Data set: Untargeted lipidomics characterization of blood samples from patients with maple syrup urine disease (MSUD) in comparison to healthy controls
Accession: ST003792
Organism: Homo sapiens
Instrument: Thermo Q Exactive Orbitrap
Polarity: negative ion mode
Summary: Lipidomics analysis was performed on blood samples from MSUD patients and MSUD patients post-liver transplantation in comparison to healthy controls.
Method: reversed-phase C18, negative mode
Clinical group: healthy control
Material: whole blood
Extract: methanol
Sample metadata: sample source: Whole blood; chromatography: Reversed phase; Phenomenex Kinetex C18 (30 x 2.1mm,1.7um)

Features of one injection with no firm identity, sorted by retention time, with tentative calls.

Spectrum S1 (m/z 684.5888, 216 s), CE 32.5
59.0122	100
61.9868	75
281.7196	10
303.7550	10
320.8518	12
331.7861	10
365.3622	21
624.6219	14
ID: Reads as inorganic or metal-containing ion. Estimated probability 0.65. The spectrum may be mixed.

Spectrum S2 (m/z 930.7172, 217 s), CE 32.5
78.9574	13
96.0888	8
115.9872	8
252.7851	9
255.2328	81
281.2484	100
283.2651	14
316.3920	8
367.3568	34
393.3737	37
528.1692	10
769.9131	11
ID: Ion C52H101NO10P-, likely [M+CH3COO]- of C50H98NO8P; structure open. Class: Glycerophospholipids. Estimated probability 0.90.
Peak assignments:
- 255.2328 C16H31O2-
- 281.2484 C18H33O2-
- 367.3568 C24H47O2-
- 393.3737 C26H49O2-

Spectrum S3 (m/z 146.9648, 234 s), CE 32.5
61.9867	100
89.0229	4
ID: Reads as inorganic or metal-containing ion. Estimated probability 0.65.
